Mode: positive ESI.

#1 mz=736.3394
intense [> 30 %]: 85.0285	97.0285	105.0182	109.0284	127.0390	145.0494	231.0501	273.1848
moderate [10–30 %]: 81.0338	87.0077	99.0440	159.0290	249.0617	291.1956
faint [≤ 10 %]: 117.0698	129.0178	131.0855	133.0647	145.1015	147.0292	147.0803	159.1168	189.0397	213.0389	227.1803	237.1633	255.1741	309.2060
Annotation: Ranked ion formulas (unconfirmed): C33H54NO17+ 0.90. Top candidate: [M+NH4]+ of C33H50O17. If C33H54NO17+: assigned ions: 291.1956 C18H27O3+, 273.1848 C18H25O2+, 255.1741 C18H23O+, 249.0617 C9H13O8+, 231.0501 C9H11O7+, 213.0389 C9H9O6+, 159.1168 C12H15+, 159.0290 C6H7O5+, 147.0803 C10H11O+, 147.0292 C5H7O5+, 145.0494 C6H9O4+, 131.0855 C10H11+, 127.0390 C6H7O3+, 117.0698 C9H9+, 109.0284 C6H5O2+, 105.0182 C3H5O4+, 99.0440 C5H7O2+, 97.0285 C5H5O2+, 87.0077 C3H3O3+, 85.0285 C4H5O2+, 81.0338 C5H5O+. Elutes at 4.0 min.

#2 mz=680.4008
intense [> 30 %]: 95.0492 [C6H7O+]	147.1168 [C11H15+]	189.1272 [C13H17O+]	447.2888	465.3003	483.3112 [C30H43O5+ (C6H15NO6 lost)]
moderate [10–30 %]: 83.0492 [C5H7O+]	95.0856 [C7H11+]	105.0699 [C8H9+]	107.0856 [C8H11+]	113.0597 [C6H9O2+]	121.1011 [C9H13+]	123.0804 [C8H11O+]	135.0806 [C9H11O+]	145.1013 [C11H13+]	149.0959 [C10H13O+]	161.1328 [C12H17+]	163.1118 [C11H15O+]	171.1168 [C13H15+]	175.1124 [C12H15O+]	243.1747 [C17H23O+]	263.1797 [C20H23+]	281.1893 [C20H25O+]	323.1997 [C22H27O2+]	405.2800	423.2885 [C28H39O3+]	429.2773
faint [≤ 10 %]: 305.1892 [C22H25O+]
Annotation: Ion C36H58NO11+, likely [M+NH4]+ of C36H54O11; structure open. Elutes at 4.0 min.

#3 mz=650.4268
intense [> 30 %]: 319.2267 [C20H31O3+]
moderate [10–30 %]: 109.1012 [C8H13+]	135.1169 [C10H15+]	179.1431 [C12H19O+]	217.1589 [C15H21O+]	353.2473 [C24H33O2+]	453.3365 [C30H45O3+ (C6H15NO6 lost)]	471.3474 [C30H47O4+ (C6H13NO5 lost)]
faint [≤ 10 %]: 83.0857 [C6H11+]	95.0855 [C7H11+]	107.0855 [C8H11+]	119.0859 [C9H11+]	133.1012 [C10H13+]	147.1169 [C11H15+]	149.0961 [C10H13O+]	159.1169 [C12H15+]	161.1326 [C12H17+]	173.1326 [C13H17+]	175.1483 [C13H19+]	177.1277 [C12H17O+]	189.1636 [C14H21+]	219.1385 [C14H19O2+]	245.1902 [C17H25O+]	311.2369 [C22H31O+]	325.2526 [C23H33O+]	371.2582 [C24H35O3+]	389.2701 [C24H37O4+]	435.3253
Annotation: Ion C36H60NO9+, likely [M+NH4]+ of C36H56O9; structure open. Elutes at 4.1 min.
Ranked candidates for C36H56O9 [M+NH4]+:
- CC(C)=CC1CC(C)(O)C2C(CC3(C)C4CC=C5C(CCC(OC6OC(CO)C(O)C(O)C6O)C5(C)C)C4(C)C(=O)CC23C)O1 (in silico), p=0.14
- other, p=0.86

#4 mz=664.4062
intense [> 30 %]: 109.1012 [C8H13+]	189.1274 [C13H17O+]	325.2160 [C22H29O2+]	449.3047	467.3158 [C30H43O4+ (C6H15NO6 lost)]
moderate [10–30 %]: 107.0856 [C8H11+]	147.1169 [C11H15+]	149.0962 [C10H13O+]	161.1325 [C12H17+]	175.1119 [C12H15O+]	259.1691 [C17H23O2+]	307.2052 [C22H27O+]	343.2271 [C22H31O3+]	367.2266 [C24H31O3+]	385.2378 [C24H33O4+]	407.2943 [C28H39O2+]	423.2891 [C28H39O3+]	425.3054 [C28H41O3+]
faint [≤ 10 %]: 133.1011 [C10H13+]	145.1011 [C11H13+]	159.1170 [C12H15+]	171.1170 [C13H15+]	199.1482 [C15H19+]	223.1486 [C17H19+]	225.1639 [C17H21+]	241.1592 [C17H21O+]	265.1945 [C20H25+]	283.2054 [C20H27O+]
Annotation: Ion C36H58NO10+, likely [M+NH4]+ of C36H54O10; structure open. Likely class: Steroids and steroid derivatives. Elutes at 4.1 min.
Ranked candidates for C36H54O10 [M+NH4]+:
- CC(C)=CC1CC(C)(O)C2C(CC3(C)C4CC=C5C(CC(OC6OC(CO)C(O)C(O)C6O)C(=O)C5(C)C)C4(C)C(=O)CC23C)O1 (in silico), p=0.12
- other, p=0.88

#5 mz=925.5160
intense [> 30 %]: 85.0285 [C4H5O2+]	145.0496 [C6H9O4+]	287.2366 [C20H31O+]	421.3480 [C30H45O+]	439.3570 [C30H47O2+]
moderate [10–30 %]: 97.0285 [C5H5O2+]	105.0701 [C8H9+]	127.0389 [C6H7O3+]	175.1482 [C13H19+]	179.1430 [C12H19O+]	189.1640 [C14H21+]
faint [≤ 10 %]: 91.0388 [C3H7O3+]	95.0853 [C7H11+]	107.0858	109.0281 [C6H5O2+]	109.1011 [C8H13+]	119.0852 [C9H11+]	135.1170 [C10H15+]	138.9498	159.1175	161.1323 [C12H17+]	163.0601 [C6H11O5+]	177.1274 [C12H17O+]	187.1474	217.1582 [C15H21O+]	286.2464	325.1144 [C12H21O10+]	373.3073
Annotation: Tentative composition C48H77O17+. Elutes at 4.1 min.

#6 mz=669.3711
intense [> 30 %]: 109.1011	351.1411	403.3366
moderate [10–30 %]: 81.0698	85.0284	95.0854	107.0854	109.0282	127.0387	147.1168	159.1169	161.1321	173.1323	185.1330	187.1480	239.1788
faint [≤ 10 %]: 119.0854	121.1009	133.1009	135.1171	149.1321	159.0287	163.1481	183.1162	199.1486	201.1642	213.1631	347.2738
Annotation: Ranked ion formulas (unconfirmed): C32H53N4O11+ 0.09. Small ions: 173.1323 C13H17+, 163.1481 C12H19+, 161.1321 C12H17+, 159.1169 C12H15+, 149.1321 C11H17+, 147.1168 C11H15+, 135.1171 C10H15+, 133.1009 C10H13+, 121.1009 C9H13+, 119.0854 C9H11+, 109.1011 C8H13+, 107.0854 C8H11+, 95.0854 C7H11+, 85.0284 C4H5O2+, 81.0698 C6H9+. Elutes at 4.1 min.

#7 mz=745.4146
intense [> 30 %]: 727.4041 [C39H60NaO11+ (H2O lost)]	745.4158 [precursor]
moderate [10–30 %]: 709.3926
faint [≤ 10 %]: 131.8790	541.0945	560.8224	575.9333	683.4150 [C38H60NaO9+ (CH2O3 lost)]	691.3842	701.4232 [C38H62NaO10+ (CO2 lost)]	716.6387
Annotation: Tentative composition C39H62NaO12+. This scan alone may not settle the call. Elutes at 4.1 min.

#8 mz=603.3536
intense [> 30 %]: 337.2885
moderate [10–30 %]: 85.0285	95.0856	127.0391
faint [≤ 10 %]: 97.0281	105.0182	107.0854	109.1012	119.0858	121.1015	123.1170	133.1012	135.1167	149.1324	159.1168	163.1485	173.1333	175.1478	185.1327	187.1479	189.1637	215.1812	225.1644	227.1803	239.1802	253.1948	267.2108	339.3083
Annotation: Ranked ion formulas (unconfirmed): C34H51O9+ 0.79. Top candidate: [M+H]+ of C34H50O9. If C34H51O9+: peaks explained: 337.2885 C25H37+, 267.2108 C20H27+, 253.1948 C19H25+, 239.1802 C18H23+, 227.1803 C17H23+, 225.1644 C17H21+, 189.1637 C14H21+, 187.1479 C14H19+, 185.1327 C14H17+, 175.1478 C13H19+, 173.1333 C13H17+, 163.1485 C12H19+, 159.1168 C12H15+, 135.1167 C10H15+, 127.0391 C6H7O3+, 123.1170 C9H15+, 121.1015 C9H13+, 119.0858 C9H11+, 109.1012 C8H13+, 107.0854 C8H11+, 105.0182 C3H5O4+, 97.0281 C5H5O2+, 95.0856 C7H11+, 85.0285 C4H5O2+. Elutes at 4.2 min.

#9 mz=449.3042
intense [> 30 %]: 107.0855 [C8H11+]	109.1011 [C8H13+]	431.2950 [C30H39O2+ (H2O lost)]	449.3048 [precursor]
moderate [10–30 %]: 81.0701 [C6H9+]	119.0858 [C9H11+]	135.0805 [C9H11O+]	147.1167 [C11H15+]	157.1010 [C12H13+]	159.1170 [C12H15+]	161.1330 [C12H17+]	171.1168 [C13H15+]	189.1278 [C13H17O+]	199.1117 [C14H15O+]	223.1474 [C17H19+]	233.1327 [C18H17+]	247.1489 [C19H19+]	249.1641 [C19H21+]	265.1585 [C19H21O+ (C11H20O2 lost)]	267.1743 [C19H23O+ (C11H18O2 lost)]	275.1792 [C21H23+ (C9H18O3 lost)]	279.1747 [C20H23O+ (C10H18O2 lost)]	289.1939	307.2048 [C22H27O+ (C8H14O2 lost)]	389.2827 [C28H37O+ (C2H4O2 lost)]
faint [≤ 10 %]: 183.1169 [C14H15+]	213.1268 [C15H17O+]	239.1444
Annotation: Tentative composition C30H41O3+. Another ion of the same compound would help confirm this. Elutes at 4.2 min.

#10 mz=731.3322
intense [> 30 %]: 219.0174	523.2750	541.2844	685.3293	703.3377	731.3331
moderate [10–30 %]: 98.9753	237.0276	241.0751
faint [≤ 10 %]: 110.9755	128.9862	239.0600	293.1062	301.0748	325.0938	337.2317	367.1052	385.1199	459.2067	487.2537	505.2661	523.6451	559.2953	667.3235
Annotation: Ranked ion formulas (unconfirmed): C36H51N4O10S+ 0.11. Mass differences fit CO to 703.3377. Elutes at 4.2 min.

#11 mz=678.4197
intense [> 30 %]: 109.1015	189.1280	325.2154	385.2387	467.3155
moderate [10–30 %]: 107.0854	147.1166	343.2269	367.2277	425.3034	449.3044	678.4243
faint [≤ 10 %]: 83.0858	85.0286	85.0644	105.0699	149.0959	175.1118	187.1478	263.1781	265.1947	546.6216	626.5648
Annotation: Ranked ion formulas (unconfirmed): C37H60NO10+ 0.09. Small ions: 149.0959 C10H13O+, 147.1166 C11H15+, 109.1015 C8H13+, 107.0854 C8H11+, 105.0699 C8H9+, 85.0286 C4H5O2+, 83.0858 C6H11+. Elutes at 4.2 min.

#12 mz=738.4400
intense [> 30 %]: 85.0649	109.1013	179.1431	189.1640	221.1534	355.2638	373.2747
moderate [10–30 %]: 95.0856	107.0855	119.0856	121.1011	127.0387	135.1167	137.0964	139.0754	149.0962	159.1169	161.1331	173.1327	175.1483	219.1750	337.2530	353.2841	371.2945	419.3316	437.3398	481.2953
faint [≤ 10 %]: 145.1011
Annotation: Small ions: 173.1327 C13H17+, 161.1331 C12H17+, 159.1169 C12H15+, 149.0962 C10H13O+, 145.1011 C11H13+, 137.0964 C9H13O+, 135.1167 C10H15+, 121.1011 C9H13+, 119.0856 C9H11+, 109.1013 C8H13+, 107.0855 C8H11+, 95.0856 C7H11+, 85.0649 C5H9O+. Elutes at 4.2 min.

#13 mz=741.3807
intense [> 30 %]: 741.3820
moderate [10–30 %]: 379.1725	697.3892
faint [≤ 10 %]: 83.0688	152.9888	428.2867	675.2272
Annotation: Tentative composition C39H58NaO12+. Another ion of the same compound would help confirm this. Elutes at 4.2 min.

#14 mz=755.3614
intense [> 30 %]: 711.3704 [C38H56NaO11+ (CO2 lost)]	755.3614 [precursor]
moderate [10–30 %]: 393.1512 [C18H26NaO8+]
faint [≤ 10 %]: 142.9956 [C3H4NaO5+]	351.1416 [C16H24NaO7+]	413.3886	507.3090	530.5128	641.2780	669.3552
Annotation: Ion C39H56NaO13+, likely [M+Na]+ of C39H56O13; structure open. Elutes at 4.3 min.
Ranked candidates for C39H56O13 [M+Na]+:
- CC(C)=CC1CC(C)(O)C2C(CC3(C)C4CC=C5C(CC(OC6OC(COC(=O)CC(=O)O)C(O)C(O)C6O)C(=O)C5(C)C)C4(C)C(=O)CC23C)O1 (in silico), p=0.12
- other, p=0.88

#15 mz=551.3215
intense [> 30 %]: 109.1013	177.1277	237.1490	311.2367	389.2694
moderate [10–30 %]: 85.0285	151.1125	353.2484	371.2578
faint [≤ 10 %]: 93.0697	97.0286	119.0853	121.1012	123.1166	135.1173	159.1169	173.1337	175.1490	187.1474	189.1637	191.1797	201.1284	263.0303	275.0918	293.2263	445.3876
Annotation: Ranked ion formulas (unconfirmed): C30H47O9+ 0.81. If C30H47O9+: assigned ions: 389.2694 C24H37O4+, 371.2578 C24H35O3+, 353.2484 C24H33O2+, 311.2367 C22H31O+, 293.2263 C22H29+, 275.0918 C15H15O5+, 237.1490 C14H21O3+, 201.1284 C14H17O+, 191.1797 C14H23+, 189.1637 C14H21+, 187.1474 C14H19+, 177.1277 C12H17O+, 175.1490 C13H19+, 159.1169 C12H15+, 151.1125 C10H15O+, 135.1173 C10H15+, 123.1166 C9H15+, 121.1012 C9H13+, 119.0853 C9H11+, 109.1013 C8H13+, 97.0286 C5H5O2+, 93.0697 C7H9+, 85.0285 C4H5O2+. Mass differences fit C6H10O5 to 389.2694, C6H12O6 to 371.2578. Elutes at 4.3 min.

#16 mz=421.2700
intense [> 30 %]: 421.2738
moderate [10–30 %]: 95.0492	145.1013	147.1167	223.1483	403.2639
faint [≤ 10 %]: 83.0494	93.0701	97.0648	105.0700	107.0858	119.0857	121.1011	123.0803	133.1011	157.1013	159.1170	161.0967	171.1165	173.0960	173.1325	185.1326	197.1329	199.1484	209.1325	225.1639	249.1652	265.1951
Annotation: Small ions: 173.1325 C13H17+, 171.1165 C13H15+, 159.1170 C12H15+, 157.1013 C12H13+, 147.1167 C11H15+, 145.1013 C11H13+, 133.1011 C10H13+, 123.0803 C8H11O+, 121.1011 C9H13+, 119.0857 C9H11+, 107.0858 C8H11+, 105.0700 C8H9+, 97.0648 C6H9O+, 95.0492 C6H7O+, 93.0701 C7H9+, 83.0494 C5H7O+. Elutes at 4.4 min.

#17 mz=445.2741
intense [> 30 %]: 445.2737 [precursor]
moderate [10–30 %]: 95.0492 [C6H7O+]	119.0855 [C9H11+]	145.1013 [C11H13+]	159.1169 [C12H15+]	161.0960 [C11H13O+]	171.1171 [C13H15+]	187.1116 [C13H15O+]	211.1489 [C16H19+]	427.2634 [C30H35O2+ (H2O lost)]
faint [≤ 10 %]: 105.0699 [C8H9+]	107.0858 [C8H11+]	133.1009 [C10H13+]	135.0802 [C9H11O+]	157.1014 [C12H13+]	173.0957 [C12H13O+]	175.1120 [C12H15O+]	189.1275 [C13H17O+]	199.1117 [C14H15O+]	213.1275 [C15H17O+]	213.1631 [C16H21+]	223.1485 [C17H19+]	265.1587 [C19H21O+ (C11H16O2 lost)]	291.1740 [C21H23O+ (C9H14O2 lost)]	321.1839 [C22H25O2+ (C8H12O lost)]	385.2549	403.2634 [C28H35O2+ (C2H2O lost)]	417.2791 [C29H37O2+ (CO lost)]
Annotation: Tentative composition C30H37O3+. Another ion of the same compound would help confirm this. Elutes at 4.4 min.

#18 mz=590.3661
intense [> 30 %]: 111.0804 [C7H11O+]	463.2855 [C30H39O4+ (C3H13NO4 lost)]	481.2953 [C30H41O5+ (C3H11NO3 lost)]	499.3065 [C30H43O6+ (C3H9NO2 lost)]
moderate [10–30 %]: 95.0492 [C6H7O+]	123.0804 [C8H11O+]	139.0750 [C8H11O2+]	165.0911 [C10H13O2+]	175.1122 [C12H15O+]	189.1280 [C13H17O+]	369.2064 [C23H29O4+]	387.2169 [C23H31O5+]	590.3687 [precursor]
faint [≤ 10 %]: 95.0856 [C7H11+]	97.0649 [C6H9O+]	109.1013 [C8H13+]	119.0855 [C9H11+]	133.1012 [C10H13+]	135.0802 [C9H11O+]	137.0962 [C9H13O+]	145.1011 [C11H13+]	147.1168 [C11H15+]	159.1166 [C12H15+]	161.0962 [C11H13O+]	171.1174 [C13H15+]	187.1118 [C13H15O+]	241.1584 [C17H21O+]	421.2727
Annotation: Tentatively CCC(=O)OC(C)(C)C=CC(=O)C(C)(O)C1C(O)CC2(C)C3CC=C4C(CC(O)C(=O)C4(C)C)C3(C)C(=O)CC12C (C33H48O8, [M+NH4]+). Likely class: Steroids and steroid derivatives. Elutes at 4.4 min.
Ranked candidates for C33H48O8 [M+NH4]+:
- CCC(=O)OC(C)(C)C=CC(=O)C(C)(O)C1C(O)CC2(C)C3CC=C4C(CC(O)C(=O)C4(C)C)C3(C)C(=O)CC12C, p=0.62
- other, p=0.38

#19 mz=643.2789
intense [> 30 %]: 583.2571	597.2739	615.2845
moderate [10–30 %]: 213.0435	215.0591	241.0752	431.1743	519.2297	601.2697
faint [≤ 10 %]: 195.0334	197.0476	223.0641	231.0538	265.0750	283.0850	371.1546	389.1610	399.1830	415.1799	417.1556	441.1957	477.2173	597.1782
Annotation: Mass differences fit CO to 615.2845, C2H2O to 601.2697, CH2O2 to 597.2739, C2H4O2 to 583.2571. Elutes at 4.5 min.

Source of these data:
Organism: Cucumis melo and Pseudomonas chlororaphis
Acquired on: Q Exactive
Preparation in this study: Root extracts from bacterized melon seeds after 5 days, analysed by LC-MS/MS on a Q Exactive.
Sample: treatment: Pseudomonas chlororaphis 1606; material: seed root; setting: root position: inicio; time: 5 days
Dataset: Bacterized roots 3
Repository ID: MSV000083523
